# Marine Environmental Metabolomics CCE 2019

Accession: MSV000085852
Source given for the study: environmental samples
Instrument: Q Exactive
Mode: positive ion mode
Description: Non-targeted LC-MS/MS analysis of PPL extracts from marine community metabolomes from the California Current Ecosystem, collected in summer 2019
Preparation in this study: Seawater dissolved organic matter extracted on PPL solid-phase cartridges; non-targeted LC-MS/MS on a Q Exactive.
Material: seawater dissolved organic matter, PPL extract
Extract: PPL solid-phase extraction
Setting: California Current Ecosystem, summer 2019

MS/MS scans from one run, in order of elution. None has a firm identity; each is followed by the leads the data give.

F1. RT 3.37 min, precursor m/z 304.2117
287.111(30.7)
269.102(100.0)
251.091(64.2)
244.191(77.9) <C13H26NO3+>
241.107(24.2)
230.175(98.1) <C12H24NO3+>
223.097(24.5)
176.092(27.5) <C7H14NO4+>
170.154(35.7) <C10H20NO+>
130.086(30.3) <C6H12NO2+>
127.112(27.5) <C8H15O+>
116.071(74.1) <C5H10NO2+>
109.102(31.8) <C8H13+>
102.055(29.5) <C4H8NO2+>
Which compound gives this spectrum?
Best ion formula, uncertain: C15H30NO5+.

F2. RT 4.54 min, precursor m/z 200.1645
200.165(100.0) <C11H22NO2+ precursor>
183.101(4.2)
183.065(2.9)
168.102(3.4)
165.091(6.6)
147.081(2.7)
140.143(43.7) <C9H18N+>
128.951(3.6)
123.080(2.2) <C8H11O+>
111.117(13.3) <C8H15+>
109.065(2.6) <C7H9O+>
102.055(24.9) <C4H8NO2+>
90.055(21.1) <C3H8NO2+>
84.045(11.3) <C4H6NO+>
Which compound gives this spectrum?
C11H22NO2+; most likely C11H21NO2 as [M+H]+. No structure assigned.
Chance of each structure for C11H21NO2 [M+H]+: 3-(oct-2-enylamino)propanoic acid, CCCCCC=CCNCCC(=O)O 0.17; none of these 0.83

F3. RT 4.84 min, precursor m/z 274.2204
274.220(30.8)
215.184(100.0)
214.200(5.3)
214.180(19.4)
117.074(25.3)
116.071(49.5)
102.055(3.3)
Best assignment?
Ion formula C14H29N2O3+; adduct and structure open. What was isolated is the M+1 isotope of that ion.

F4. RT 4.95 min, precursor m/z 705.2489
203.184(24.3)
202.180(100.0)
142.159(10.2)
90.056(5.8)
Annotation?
Small ions: 142.159 C9H20N+, 90.056 C3H8NO2+.

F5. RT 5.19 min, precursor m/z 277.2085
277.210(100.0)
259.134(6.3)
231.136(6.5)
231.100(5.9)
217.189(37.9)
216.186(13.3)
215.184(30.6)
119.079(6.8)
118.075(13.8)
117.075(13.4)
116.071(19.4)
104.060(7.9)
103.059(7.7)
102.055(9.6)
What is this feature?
Losses from the precursor: C2H4O2 to 217.189.

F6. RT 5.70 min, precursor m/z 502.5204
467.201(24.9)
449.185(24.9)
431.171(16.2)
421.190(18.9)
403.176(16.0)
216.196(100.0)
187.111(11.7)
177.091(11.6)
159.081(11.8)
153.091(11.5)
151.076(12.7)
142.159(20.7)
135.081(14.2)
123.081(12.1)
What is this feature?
Small ions: 142.159 C9H20N+, 135.081 C9H11O+, 123.081 C8H11O+.

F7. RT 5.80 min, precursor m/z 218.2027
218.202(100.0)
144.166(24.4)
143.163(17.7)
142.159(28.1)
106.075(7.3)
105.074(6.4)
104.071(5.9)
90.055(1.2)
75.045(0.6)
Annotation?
Best ion formula, uncertain: C12H26NO2+. What was isolated is the M+2 isotope of that ion.

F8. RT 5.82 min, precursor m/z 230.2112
230.212(100.0) <C13H28NO2+ precursor>
156.175(76.3) <C10H22N+>
118.086(9.9) <C5H12NO2+>
118.070(3.0)
117.066(5.8)
100.059(2.2)
99.056(4.6)
75.045(1.7)
Identity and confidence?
C13H28NO2+; most likely C13H27NO2 as [M+H]+. No structure assigned.

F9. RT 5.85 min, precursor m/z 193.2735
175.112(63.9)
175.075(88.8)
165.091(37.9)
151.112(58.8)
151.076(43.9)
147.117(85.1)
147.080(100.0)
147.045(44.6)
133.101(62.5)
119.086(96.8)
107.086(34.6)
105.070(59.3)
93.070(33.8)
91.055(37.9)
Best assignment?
No confident match or formula.

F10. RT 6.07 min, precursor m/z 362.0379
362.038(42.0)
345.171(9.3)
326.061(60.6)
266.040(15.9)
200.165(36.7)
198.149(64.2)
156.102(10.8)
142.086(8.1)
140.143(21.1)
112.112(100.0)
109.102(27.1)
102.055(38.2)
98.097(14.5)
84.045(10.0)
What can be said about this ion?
Small ions: 142.086 C7H12NO2+, 140.143 C9H18N+, 112.112 C7H14N+, 109.102 C8H13+, 102.055 C4H8NO2+, 98.097 C6H12N+, 84.045 C4H6NO+.

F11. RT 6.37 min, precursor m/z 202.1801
202.180(100.0) <C11H24NO2+ precursor>
153.055(3.4)
142.159(47.7) <C9H20N+>
90.055(30.6) <C3H8NO2+>
What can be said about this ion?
C11H24NO2+; most likely C11H23NO2 as [M+H]+. No structure assigned.

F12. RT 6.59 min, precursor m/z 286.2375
269.139(11.7)
251.128(7.6)
228.196(100.0) <C13H26NO2+>
223.133(8.7)
209.117(3.5)
205.122(6.5)
191.108(4.6)
142.159(4.2) <C9H20N+>
139.076(2.9)
130.086(83.3) <C6H12NO2+>
116.071(5.7) <C5H10NO2+>
114.092(3.0)
88.076(3.3)
84.045(3.6)
What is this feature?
C16H32NO3+; most likely C16H31NO3 as [M+H]+. No structure assigned.

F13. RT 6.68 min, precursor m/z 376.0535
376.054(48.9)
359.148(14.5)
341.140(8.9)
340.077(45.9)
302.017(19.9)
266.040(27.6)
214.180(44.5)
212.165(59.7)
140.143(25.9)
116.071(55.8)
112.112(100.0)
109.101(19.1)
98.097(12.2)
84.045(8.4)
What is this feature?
Small ions: 140.143 C9H18N+, 116.071 C5H10NO2+, 112.112 C7H14N+, 109.101 C8H13+, 98.097 C6H12N+, 84.045 C4H6NO+.

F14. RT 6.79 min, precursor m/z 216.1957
216.196(100.0) <C12H26NO2+ precursor>
198.185(4.9) <C12H24NO+>
181.159(11.2) <C12H21O+>
163.148(21.7) <C12H19+>
142.159(65.3) <C9H20N+>
121.101(6.4) <C9H13+>
111.081(4.6) <C7H11O+>
107.086(6.3) <C8H11+>
104.071(20.4) <C4H10NO2+>
97.102(8.9) <C7H13+>
95.086(5.1) <C7H11+>
93.070(3.9) <C7H9+>
83.086(9.6) <C6H11+>
81.070(6.9) <C6H9+>
Identity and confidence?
Ion formula C12H26NO2+; adduct and structure open. A better scan would help confirm this.

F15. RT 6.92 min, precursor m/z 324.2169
324.217(39.0) <C18H30NO4+ precursor>
307.190(9.2)
307.154(65.9)
307.118(10.8)
289.179(10.0)
289.144(46.6)
271.133(10.7)
261.149(34.4) <C16H21O3+>
247.133(10.0)
243.138(21.4) <C16H19O2+>
229.122(10.0) <C15H17O2+>
215.143(10.3) <C15H19O+>
201.127(11.5)
123.044(100.0) <C7H7O2+>
Annotation?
Best ion formula, uncertain: C18H30NO4+.

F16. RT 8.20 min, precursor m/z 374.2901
374.291(60.0) <C20H40NO5+ precursor>
357.175(27.1)
356.191(12.2)
339.164(18.3)
314.267(17.6)
311.163(14.6)
303.159(11.6)
283.132(10.1)
257.154(13.8)
239.143(10.3)
214.180(100.0) <C12H24NO2+>
119.086(10.5) <C9H11+>
116.071(60.1) <C5H10NO2+>
109.065(19.1) <C7H9O+>
Identity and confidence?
Best ion formula, uncertain: C20H40NO5+.

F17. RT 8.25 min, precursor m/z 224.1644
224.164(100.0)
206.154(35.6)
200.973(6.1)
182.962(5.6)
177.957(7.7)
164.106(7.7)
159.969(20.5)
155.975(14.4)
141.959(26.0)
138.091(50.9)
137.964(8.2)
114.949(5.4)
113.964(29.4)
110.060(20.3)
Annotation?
Ion formula C13H22NO2+; adduct and structure open. A better scan would help confirm this.

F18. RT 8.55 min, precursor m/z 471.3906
339.339(3.6)
339.301(47.2) <C20H39N2O2+>
175.076(3.5)
170.154(100.0) <C10H20NO+>
161.096(4.4) <C11H13O+>
145.101(3.8)
133.102(4.0)
119.086(5.2) <C9H11+>
109.102(5.1) <C8H13+>
109.065(4.2) <C7H9O+>
105.070(4.2) <C8H9+>
93.070(4.3) <C7H9+>
83.050(3.8)
81.070(4.3) <C6H9+>
Which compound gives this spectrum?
Best ion formula, uncertain: C25H51N4O4+.

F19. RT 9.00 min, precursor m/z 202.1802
202.180(100.0) <C11H24NO2+ precursor>
142.159(46.2) <C9H20N+>
90.055(26.5) <C3H8NO2+>
What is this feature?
C11H24NO2+; most likely C11H23NO2 as [M+H]+. No structure assigned. Class: Carboxylic acids and derivatives.

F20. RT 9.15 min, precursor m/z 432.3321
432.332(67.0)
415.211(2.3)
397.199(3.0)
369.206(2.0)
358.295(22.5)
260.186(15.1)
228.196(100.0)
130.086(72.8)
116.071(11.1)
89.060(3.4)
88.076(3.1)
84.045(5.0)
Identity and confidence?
Candidate ion formulas, none certain: C23H46NO6+ 0.81. Under C23H46NO6+: peaks explained: 358.295 C20H40NO4+, 260.186 C13H26NO4+, 228.196 C13H26NO2+, 130.086 C6H12NO2+, 116.071 C5H10NO2+, 84.045 C4H6NO+.

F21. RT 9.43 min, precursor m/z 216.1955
216.196(100.0) <C12H26NO2+ precursor>
174.100(2.9)
142.159(72.0) <C9H20N+>
104.071(20.8) <C4H10NO2+>
103.997(73.6)
103.004(3.8)
102.001(6.3)
90.055(2.6)
What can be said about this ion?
Best ion formula, uncertain: C12H26NO2+.

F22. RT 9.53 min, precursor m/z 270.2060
270.206(100.0) <C15H28NO3+ precursor>
253.180(2.2)
235.168(3.8)
212.106(5.3)
207.174(2.0) <C14H23O+>
158.081(42.2) <C7H12NO3+>
144.065(2.3) <C6H10NO3+>
142.159(8.1) <C9H20N+>
129.055(12.4) <C6H9O3+>
126.055(4.0) <C6H8NO2+>
103.039(7.3) <C4H7O3+>
101.060(3.2) <C5H9O2+>
98.060(6.6) <C5H8NO+>
95.086(1.9) <C7H11+>
Which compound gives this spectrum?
C15H28NO3+; most likely C15H27NO3 as [M+H]+. No structure assigned.

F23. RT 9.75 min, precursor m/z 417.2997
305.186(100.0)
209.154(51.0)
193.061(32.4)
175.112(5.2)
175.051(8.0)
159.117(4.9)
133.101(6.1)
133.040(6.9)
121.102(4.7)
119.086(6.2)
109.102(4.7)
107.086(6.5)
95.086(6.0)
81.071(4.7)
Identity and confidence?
The ion at 209.154 would be the monomer if this is a proton-bound dimer. Small ions: 133.101 C10H13+, 119.086 C9H11+, 107.086 C8H11+, 95.086 C7H11+.

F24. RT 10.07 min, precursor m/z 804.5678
285.242(18.0)
259.206(4.8) <C18H27O+>
241.195(6.0) <C18H25+>
189.112(5.1) <C9H17O4+>
184.073(4.3)
175.133(4.9) <C9H19O3+>
161.132(7.0) <C12H17+>
131.070(100.0) <C6H11O3+>
117.091(9.6) <C6H13O2+>
105.070(3.6)
103.076(16.9) <C5H11O2+>
95.086(4.4) <C7H11+>
91.055(4.1) <C7H7+>
81.070(4.8) <C6H9+>
Annotation?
Best ion formula, uncertain: C39H82NO15+.
Chance of each structure for C39H78O15 [M+NH4]+: CC(O)COC(C)COC(C)COC(C)COC(C)COC(C)COC(C)COC(C)COC(C)COC(C)COC(C)COC(C)COCCC(=O)O 0.08; CC(O)COC(C)COC(C)COC(C)COC(C)COC(C)COC(C)COC(C)COC(C)COC(C)COC(C)COC(C)COC(C)C(=O)O (in silico) 0.06; none of these 0.86

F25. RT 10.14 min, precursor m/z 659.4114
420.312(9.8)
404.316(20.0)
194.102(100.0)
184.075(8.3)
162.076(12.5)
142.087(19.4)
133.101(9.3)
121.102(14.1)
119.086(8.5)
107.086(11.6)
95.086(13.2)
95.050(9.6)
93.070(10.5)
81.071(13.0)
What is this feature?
Small ions: 142.087 C7H12NO2+, 133.101 C10H13+, 121.102 C9H13+, 119.086 C9H11+, 107.086 C8H11+, 95.086 C7H11+, 95.050 C6H7O+, 93.070 C7H9+, 81.071 C6H9+.

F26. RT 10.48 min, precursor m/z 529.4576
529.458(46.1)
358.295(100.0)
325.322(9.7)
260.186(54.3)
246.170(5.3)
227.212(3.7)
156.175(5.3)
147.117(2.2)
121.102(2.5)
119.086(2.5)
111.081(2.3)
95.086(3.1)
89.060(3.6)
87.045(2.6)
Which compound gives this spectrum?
Candidate ion formulas, none certain: C30H61N2O5+ 0.62. Under C30H61N2O5+: fragment formulas: 358.295 C20H40NO4+, 325.322 C20H41N2O+, 260.186 C13H26NO4+, 156.175 C10H22N+.

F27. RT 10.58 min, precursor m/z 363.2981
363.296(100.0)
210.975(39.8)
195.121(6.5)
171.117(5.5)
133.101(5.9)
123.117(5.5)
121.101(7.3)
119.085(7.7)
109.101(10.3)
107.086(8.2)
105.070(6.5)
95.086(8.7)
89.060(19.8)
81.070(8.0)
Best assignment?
Small ions: 121.101 C9H13+, 119.085 C9H11+, 109.101 C8H13+, 107.086 C8H11+, 105.070 C8H9+, 95.086 C7H11+, 89.060 C4H9O2+, 81.070 C6H9+. Often a marker: 89.060 (polyethylene glycol unit); isomers are possible.

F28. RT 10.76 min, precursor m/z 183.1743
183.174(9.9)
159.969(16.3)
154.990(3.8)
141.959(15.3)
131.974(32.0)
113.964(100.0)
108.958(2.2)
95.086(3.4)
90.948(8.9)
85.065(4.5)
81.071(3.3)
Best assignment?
C12H23O+; most likely C12H22O as [M+H]+. No structure assigned. Some main peaks are unassigned, so the spectrum may be mixed.

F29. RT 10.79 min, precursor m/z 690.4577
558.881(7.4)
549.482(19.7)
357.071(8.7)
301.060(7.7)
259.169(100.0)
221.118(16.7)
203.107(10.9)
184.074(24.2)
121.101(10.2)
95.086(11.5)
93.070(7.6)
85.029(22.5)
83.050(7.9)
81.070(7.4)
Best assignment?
Small ions: 121.101 C9H13+, 95.086 C7H11+, 93.070 C7H9+, 85.029 C4H5O2+, 83.050 C5H7O+, 81.070 C6H9+.
